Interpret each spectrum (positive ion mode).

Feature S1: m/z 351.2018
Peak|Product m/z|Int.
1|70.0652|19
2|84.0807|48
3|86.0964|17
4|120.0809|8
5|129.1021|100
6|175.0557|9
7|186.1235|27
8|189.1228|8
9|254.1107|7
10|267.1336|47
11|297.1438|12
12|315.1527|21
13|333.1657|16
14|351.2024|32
Ion C17H27N4O4+, likely [M+H]+ of C17H26N4O4; structure open. tR 7.0 min.
Possible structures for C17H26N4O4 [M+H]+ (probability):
  Lys-Gly-Phe, NCCCCC(N)C(=O)NCC(=O)NC(Cc1ccccc1)C(=O)O, p=0.15
  phenylalanylglycyllysine, NCCCCC(NC(=O)CNC(=O)C(N)Cc1ccccc1)C(=O)O, p=0.08
  Lys-Phe-Gly, NCCCCC(N)C(=O)NC(Cc1ccccc1)C(=O)NCC(=O)O, p=0.08
  Phe-Lys-Gly, NCCCCC(NC(=O)C(N)Cc1ccccc1)C(=O)NCC(=O)O, p=0.07
  Gly-Lys-Phe, NCCCCC(NC(=O)CN)C(=O)NC(Cc1ccccc1)C(=O)O, p=0.05
  not listed, p=0.57

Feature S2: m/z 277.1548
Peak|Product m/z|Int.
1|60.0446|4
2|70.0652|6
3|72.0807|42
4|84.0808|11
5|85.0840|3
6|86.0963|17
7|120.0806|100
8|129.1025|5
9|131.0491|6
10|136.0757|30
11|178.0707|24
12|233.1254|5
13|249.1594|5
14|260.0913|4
Assigned ions: 136.0757 C8H10NO+, 120.0806 C8H10N+, 72.0807 C4H10N+. Ion C15H21N2O3+, likely [M+H]+ of C15H20N2O3; structure open. tR 7.1 min.
Possible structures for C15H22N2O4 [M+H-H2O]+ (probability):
  CC(C)C(NC(=O)C(O)C(N)Cc1ccccc1)C(=O)O, p=0.15
  not listed, p=0.85

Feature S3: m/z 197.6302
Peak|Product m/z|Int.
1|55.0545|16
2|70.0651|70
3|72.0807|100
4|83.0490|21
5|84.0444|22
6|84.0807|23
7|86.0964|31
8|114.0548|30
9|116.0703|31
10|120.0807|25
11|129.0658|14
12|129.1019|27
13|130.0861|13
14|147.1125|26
No formula scored well. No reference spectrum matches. tR 7.2 min.

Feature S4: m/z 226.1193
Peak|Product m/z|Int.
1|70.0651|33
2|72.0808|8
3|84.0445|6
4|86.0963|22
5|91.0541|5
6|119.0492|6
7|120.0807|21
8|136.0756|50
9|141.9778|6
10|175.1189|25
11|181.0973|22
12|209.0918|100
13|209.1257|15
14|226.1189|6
Precursor loses NH3 to 209.0918, CH3NO to 181.0973. Low-mass fragments fit 136.0756 C8H10NO+, 120.0807 C8H10N+, 91.0541 C7H7+, 86.0963 C5H12N+, 84.0445 C4H6NO+, 72.0808 C4H10N+, 70.0651 C4H8N+. Commonly read as 136.0756 (tyrosine immonium), 120.0807 (phenylalanine immonium), 86.0963 (leucine or isoleucine immonium), though other structures fit. No formula scored well. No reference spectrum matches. tR 7.1 min.

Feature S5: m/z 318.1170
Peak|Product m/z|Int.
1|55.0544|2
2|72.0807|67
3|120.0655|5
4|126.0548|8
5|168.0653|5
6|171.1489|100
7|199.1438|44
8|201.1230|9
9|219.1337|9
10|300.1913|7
Low-mass fragments fit 168.0653 C8H10NO3+, 126.0548 C6H8NO2+, 120.0655 C4H10NO3+, 72.0807 C4H10N+. No formula scored well. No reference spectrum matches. tR 7.2 min.

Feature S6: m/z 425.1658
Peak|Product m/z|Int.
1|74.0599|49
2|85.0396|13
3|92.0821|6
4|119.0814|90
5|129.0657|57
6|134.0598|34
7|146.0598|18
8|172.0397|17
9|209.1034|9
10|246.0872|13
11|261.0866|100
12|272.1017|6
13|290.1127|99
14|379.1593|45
Main product ions: 379.1593 C17H23N4O6+, 290.1127 C14H16N3O4+, 261.0866 C13H13N2O4+, 129.0657 C5H9N2O2+, 119.0814 C4H11N2O2+, 74.0599 C3H8NO+. Best ion formula, uncertain: C18H25N4O8+. tR 7.4 min.

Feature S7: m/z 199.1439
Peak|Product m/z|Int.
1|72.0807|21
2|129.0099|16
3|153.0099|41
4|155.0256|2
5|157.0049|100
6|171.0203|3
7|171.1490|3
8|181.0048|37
Best ion formula, uncertain: C10H19N2O2+. This scan alone may not settle the call. Much of the strong signal is not assigned to this ion. tR 7.3 min.

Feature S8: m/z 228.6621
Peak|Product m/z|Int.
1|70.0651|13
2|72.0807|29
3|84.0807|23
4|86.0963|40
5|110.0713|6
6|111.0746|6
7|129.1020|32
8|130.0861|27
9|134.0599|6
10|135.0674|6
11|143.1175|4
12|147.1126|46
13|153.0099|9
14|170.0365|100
No formula scored well. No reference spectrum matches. tR 7.4 min.

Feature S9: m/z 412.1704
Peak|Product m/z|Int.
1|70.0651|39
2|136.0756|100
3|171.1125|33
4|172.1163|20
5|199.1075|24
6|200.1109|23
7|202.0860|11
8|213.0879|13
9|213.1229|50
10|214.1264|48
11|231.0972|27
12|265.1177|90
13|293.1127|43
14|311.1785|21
Fragment formulas: 265.1177 C13H17N2O4+, 213.1229 C10H17N2O3+, 136.0756 C8H10NO+. Best ion formula, uncertain: C18H26N3O8+. tR 7.2 min.
Possible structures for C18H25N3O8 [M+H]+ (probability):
  Tyr-Glu-Thr, CC(O)C(NC(=O)C(CCC(=O)O)NC(=O)C(N)Cc1ccc(O)cc1)C(=O)O, p=0.19
  Glu-Tyr-Thr, CC(O)C(NC(=O)C(Cc1ccc(O)cc1)NC(=O)C(N)CCC(=O)O)C(=O)O, p=0.14
  CC(O)C(NC(=O)C(CCC(=O)O)NC(=O)C(N)Cc1cccc(O)c1)C(=O)O (in silico), p=0.03
  not listed, p=0.64

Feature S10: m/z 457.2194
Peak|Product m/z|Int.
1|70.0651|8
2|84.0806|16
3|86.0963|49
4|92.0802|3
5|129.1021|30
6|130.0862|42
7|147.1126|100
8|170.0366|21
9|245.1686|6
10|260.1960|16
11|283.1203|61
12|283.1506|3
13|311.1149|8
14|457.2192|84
Low-mass fragments fit 147.1126 C6H15N2O2+, 130.0862 C6H12NO2+, 129.1021 C6H13N2O+, 86.0963 C5H12N+, 84.0806 C5H10N+, 70.0651 C4H8N+. Commonly read as 86.0963 (leucine or isoleucine immonium), 84.0806 (lysine or pipecolate immonium), though other structures fit. No formula scored well. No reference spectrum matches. tR 7.4 min.

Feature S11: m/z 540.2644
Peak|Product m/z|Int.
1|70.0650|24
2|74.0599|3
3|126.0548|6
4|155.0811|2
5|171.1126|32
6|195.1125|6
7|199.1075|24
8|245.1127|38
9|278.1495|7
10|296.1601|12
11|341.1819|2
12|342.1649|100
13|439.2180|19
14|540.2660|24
Low-mass fragments fit 171.1126 C8H15N2O2+, 126.0548 C6H8NO2+, 70.0650 C4H8N+. Commonly read as 70.0650 (proline immonium), though other structures fit. No formula scored well. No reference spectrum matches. tR 7.1 min.

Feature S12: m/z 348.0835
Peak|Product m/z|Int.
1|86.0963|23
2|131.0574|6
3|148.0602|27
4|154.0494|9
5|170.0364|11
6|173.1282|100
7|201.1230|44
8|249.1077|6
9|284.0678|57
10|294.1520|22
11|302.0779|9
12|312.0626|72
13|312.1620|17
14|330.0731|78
Precursor loses H2O to 330.0731, 2 H2O to 312.0626, CH2O2 + H2O to 284.0678. Low-mass fragments fit 154.0494 C7H8NO3+, 148.0602 C5H10NO4+, 86.0963 C5H12N+. Commonly read as 86.0963 (leucine or isoleucine immonium), though other structures fit. No formula scored well. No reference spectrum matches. tR 7.4 min.

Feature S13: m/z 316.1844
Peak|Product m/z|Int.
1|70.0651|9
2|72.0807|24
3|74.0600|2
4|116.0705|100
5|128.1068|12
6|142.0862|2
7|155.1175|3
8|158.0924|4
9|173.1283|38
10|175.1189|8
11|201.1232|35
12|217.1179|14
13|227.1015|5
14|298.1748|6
Main product ions: 201.1232 C9H17N2O3+, 173.1283 C8H17N2O2+, 116.0705 C5H10NO2+, 72.0807 C4H10N+. [M+H]+ of C14H25N3O5; a weak lead is Thr-Val-Pro, CC(C)C(NC(=O)C(N)C(C)O)C(=O)N1CCCC1C(=O)O or something close to it. Likely class: Carboxylic acids and derivatives. tR 7.3 min.
Possible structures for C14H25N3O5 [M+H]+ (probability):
  Thr-Val-Pro, CC(C)C(NC(=O)C(N)C(C)O)C(=O)N1CCCC1C(=O)O, p=0.24
  Val-Thr-Pro, CC(C)C(N)C(=O)NC(C(=O)N1CCCC1C(=O)O)C(C)O, p=0.09
  not listed, p=0.67

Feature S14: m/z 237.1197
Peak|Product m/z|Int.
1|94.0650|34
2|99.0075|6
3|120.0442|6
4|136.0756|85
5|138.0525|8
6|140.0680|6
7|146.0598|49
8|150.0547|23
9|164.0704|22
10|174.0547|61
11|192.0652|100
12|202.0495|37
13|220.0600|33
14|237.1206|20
Best ion formula, uncertain: C10H18N2NaO3+. This scan alone may not settle the call. tR 7.3 min.

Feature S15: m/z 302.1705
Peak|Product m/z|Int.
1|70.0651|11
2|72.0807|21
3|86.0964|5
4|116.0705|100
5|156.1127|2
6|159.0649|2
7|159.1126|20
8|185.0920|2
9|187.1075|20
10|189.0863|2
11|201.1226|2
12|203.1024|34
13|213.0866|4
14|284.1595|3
Assigned ions: 203.1024 C8H15N2O4+, 116.0705 C5H10NO2+. [M+H]+ of C13H23N3O5; a weak lead is Ser-Val-Pro, CC(C)C(NC(=O)C(N)CO)C(=O)N1CCCC1C(=O)O or something close to it. Likely class: Carboxylic acids and derivatives. tR 7.2 min.
Possible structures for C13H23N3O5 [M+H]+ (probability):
  Ser-Val-Pro, CC(C)C(NC(=O)C(N)CO)C(=O)N1CCCC1C(=O)O, p=0.69
  not listed, p=0.31

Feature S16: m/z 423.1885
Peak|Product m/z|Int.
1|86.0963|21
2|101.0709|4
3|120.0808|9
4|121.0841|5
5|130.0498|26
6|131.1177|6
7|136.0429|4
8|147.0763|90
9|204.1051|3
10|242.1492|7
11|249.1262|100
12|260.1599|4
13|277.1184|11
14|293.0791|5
Low-mass fragments fit 147.0763 C5H11N2O3+, 131.1177 C6H15N2O+, 130.0498 C5H8NO3+, 120.0808 C8H10N+, 86.0963 C5H12N+. Commonly read as 86.0963 (leucine or isoleucine immonium), though other structures fit. No formula scored well. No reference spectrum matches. tR 7.2 min.

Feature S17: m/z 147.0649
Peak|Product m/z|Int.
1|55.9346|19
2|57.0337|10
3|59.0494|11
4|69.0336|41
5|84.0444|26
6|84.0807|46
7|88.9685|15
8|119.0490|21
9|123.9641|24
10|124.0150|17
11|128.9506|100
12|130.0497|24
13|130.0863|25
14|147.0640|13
Low-mass fragments fit 84.0807 C5H10N+, 84.0444 C4H6NO+, 69.0336 C4H5O+, 59.0494 C3H7O+, 57.0337 C3H5O+. Commonly read as 84.0807 (lysine or pipecolate immonium), 84.0444 (glutamate or glutamine fragment), though other structures fit. No formula scored well. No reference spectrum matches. tR 7.1 min.

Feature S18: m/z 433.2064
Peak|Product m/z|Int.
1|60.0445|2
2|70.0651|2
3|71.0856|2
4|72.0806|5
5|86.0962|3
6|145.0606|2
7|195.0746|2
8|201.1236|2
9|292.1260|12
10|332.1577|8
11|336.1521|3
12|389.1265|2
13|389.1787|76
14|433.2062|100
Ion C19H30N4NaO6+, likely [M+Na]+ of C19H30N4O6; structure open. Likely class: Polypeptides. Another ion of the same compound would help confirm this. tR 7.3 min.

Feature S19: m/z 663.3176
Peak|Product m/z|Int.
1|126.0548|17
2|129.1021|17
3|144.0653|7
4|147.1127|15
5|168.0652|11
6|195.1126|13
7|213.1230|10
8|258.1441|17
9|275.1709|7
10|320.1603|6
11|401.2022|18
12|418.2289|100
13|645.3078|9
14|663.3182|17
Tentative formulas, best first: C27H47N6O13+, score 0.80. If right, neutral C27H46N6O13, [M+H]+. Under C27H47N6O13+: main product ions: 258.1441 C11H20N3O4+, 129.1021 C6H13N2O+, 126.0548 C6H8NO2+. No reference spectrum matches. tR 7.0 min.

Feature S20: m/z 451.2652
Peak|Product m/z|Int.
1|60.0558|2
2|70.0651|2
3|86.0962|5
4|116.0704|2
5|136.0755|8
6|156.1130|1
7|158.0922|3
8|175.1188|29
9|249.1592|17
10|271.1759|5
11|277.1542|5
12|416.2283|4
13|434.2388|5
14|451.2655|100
Precursor loses NH3 to 434.2388, H2O + NH3 to 416.2283. Fragment formulas: 249.1592 C14H21N2O2+, 175.1188 C6H15N4O2+, 136.0755 C8H10NO+. [M+H]+ of C21H34N6O5; a weak lead is tyrosylisoleucylarginine, CCC(C)C(NC(=O)C(N)Cc1ccc(O)cc1)C(=O)NC(CCCN=C(N)N)C(=O)O or something close to it. Likely class: Polypeptides. tR 7.0 min.
Possible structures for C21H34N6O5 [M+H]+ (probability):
  tyrosylleucylarginine, CC(C)CC(NC(=O)C(N)Cc1ccc(O)cc1)C(=O)NC(CCCN=C(N)N)C(=O)O, p=0.08
  tyrosylisoleucylarginine, CCC(C)C(NC(=O)C(N)Cc1ccc(O)cc1)C(=O)NC(CCCN=C(N)N)C(=O)O, p=0.05
  not listed, p=0.87

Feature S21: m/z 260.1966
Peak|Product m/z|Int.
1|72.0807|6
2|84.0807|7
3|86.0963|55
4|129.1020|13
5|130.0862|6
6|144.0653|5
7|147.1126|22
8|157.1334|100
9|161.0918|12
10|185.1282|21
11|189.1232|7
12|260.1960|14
Ion C12H26N3O3+, likely [M+H]+ of C12H25N3O3; structure open. Likely class: Carboxylic acids and derivatives. This scan alone may not settle the call. tR 7.2 min.

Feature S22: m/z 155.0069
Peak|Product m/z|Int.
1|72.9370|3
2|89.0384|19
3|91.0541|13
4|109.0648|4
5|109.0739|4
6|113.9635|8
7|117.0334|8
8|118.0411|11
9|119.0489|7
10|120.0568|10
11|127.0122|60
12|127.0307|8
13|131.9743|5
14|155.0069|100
Precursor loses CO to 127.0122. Best ion formula, uncertain: C8H6ClO+. The selected precursor is its M+2 isotope peak. tR 7.3 min.

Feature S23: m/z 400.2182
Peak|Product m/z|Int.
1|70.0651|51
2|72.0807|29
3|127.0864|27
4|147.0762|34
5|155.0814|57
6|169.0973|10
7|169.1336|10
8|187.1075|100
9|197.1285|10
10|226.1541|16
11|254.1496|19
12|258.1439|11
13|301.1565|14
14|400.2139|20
Fragment formulas: 187.1075 C8H15N2O3+, 155.0814 C7H11N2O2+, 147.0762 C5H11N2O3+, 70.0651 C4H8N+. Best ion formula, uncertain: C17H30N5O6+. tR 7.0 min.

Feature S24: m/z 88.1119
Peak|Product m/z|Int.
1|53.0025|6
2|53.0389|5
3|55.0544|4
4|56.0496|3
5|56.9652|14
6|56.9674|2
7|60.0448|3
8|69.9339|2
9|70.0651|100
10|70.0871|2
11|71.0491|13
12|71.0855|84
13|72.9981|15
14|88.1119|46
Precursor loses NH3 to 71.0855. Ion formula C5H14N+; adduct and structure open. This scan alone may not settle the call. tR 7.0 min.

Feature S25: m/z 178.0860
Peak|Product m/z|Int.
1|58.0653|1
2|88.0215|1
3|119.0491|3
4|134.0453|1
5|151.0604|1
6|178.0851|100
Fragment formulas: 119.0491 C8H7O+, 58.0653 C3H8N+. Ion C10H12NO2+, likely [M+H]+ of C10H11NO2; structure open. tR 7.0 min.

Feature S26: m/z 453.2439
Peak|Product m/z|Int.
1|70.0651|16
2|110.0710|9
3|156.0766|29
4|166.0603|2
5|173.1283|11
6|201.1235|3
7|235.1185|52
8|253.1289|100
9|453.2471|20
Assigned ions: 253.1289 C11H17N4O3+, 235.1185 C11H15N4O2+, 173.1283 C8H17N2O2+, 156.0766 C6H10N3O2+, 110.0710 C5H8N3+, 70.0651 C4H8N+. Ion C20H33N6O6+, likely [M+H]+ of C20H32N6O6; structure open. tR 7.3 min.
Possible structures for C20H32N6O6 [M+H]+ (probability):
  CC(C)CC(NC(=O)C(N)CO)C(=O)N1CCCC1C(=O)NC(Cc1cnc[nH]1)C(=O)O (in silico), p=0.04
  CCC(C)C(NC(=O)C(N)CO)C(=O)N1CCCC1C(=O)NC(Cc1cnc[nH]1)C(=O)O (in silico), p=0.04
  CC(C)C(NC(=O)C(N)C(C)O)C(=O)N1CCCC1C(=O)NC(Cc1cnc[nH]1)C(=O)O (in silico), p=0.03
  not listed, p=0.89

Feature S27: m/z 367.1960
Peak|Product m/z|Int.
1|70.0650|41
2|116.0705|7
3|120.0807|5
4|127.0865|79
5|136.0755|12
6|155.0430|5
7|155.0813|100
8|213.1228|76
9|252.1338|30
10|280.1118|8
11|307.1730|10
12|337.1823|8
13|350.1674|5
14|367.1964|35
Fragment formulas: 155.0813 C7H11N2O2+, 127.0865 C6H11N2O+. [M+H]+ of C17H26N4O5; a weak lead is NCC(=O)N1CCCC1C(=O)N1CCCC1C(=O)N1CCCC1C(=O)O or something close to it. Likely class: Polypeptides. tR 7.0 min.
Possible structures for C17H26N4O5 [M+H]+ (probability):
  NCC(=O)N1CCCC1C(=O)N1CCCC1C(=O)N1CCCC1C(=O)O, p=0.64
  not listed, p=0.36

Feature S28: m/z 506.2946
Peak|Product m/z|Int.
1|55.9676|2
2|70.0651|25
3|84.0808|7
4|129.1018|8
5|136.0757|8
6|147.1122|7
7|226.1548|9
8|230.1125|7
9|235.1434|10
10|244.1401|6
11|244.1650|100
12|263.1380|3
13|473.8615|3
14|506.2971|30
Low-mass fragments fit 147.1122 C6H15N2O2+, 136.0757 C8H10NO+, 129.1018 C6H13N2O+, 84.0808 C5H10N+, 70.0651 C4H8N+. Commonly read as 70.0651 (proline immonium), though other structures fit. No formula scored well. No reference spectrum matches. tR 7.1 min.

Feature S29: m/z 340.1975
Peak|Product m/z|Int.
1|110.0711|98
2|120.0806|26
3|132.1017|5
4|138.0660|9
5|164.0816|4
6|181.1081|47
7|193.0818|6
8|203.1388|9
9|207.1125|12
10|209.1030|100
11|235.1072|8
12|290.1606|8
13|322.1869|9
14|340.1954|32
Peaks explained: 209.1030 C9H13N4O2+, 110.0711 C5H8N3+. [M+H]+ of C15H25N5O4; a weak lead is CC(C)CC(N)C(=O)NC(Cc1cnc[nH]1)C(=O)NC(C)C(=O)O or something close to it. Likely class: Polypeptides. tR 7.3 min.

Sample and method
Sample origin: Homo sapiens
Material: vaginal fluid
Method: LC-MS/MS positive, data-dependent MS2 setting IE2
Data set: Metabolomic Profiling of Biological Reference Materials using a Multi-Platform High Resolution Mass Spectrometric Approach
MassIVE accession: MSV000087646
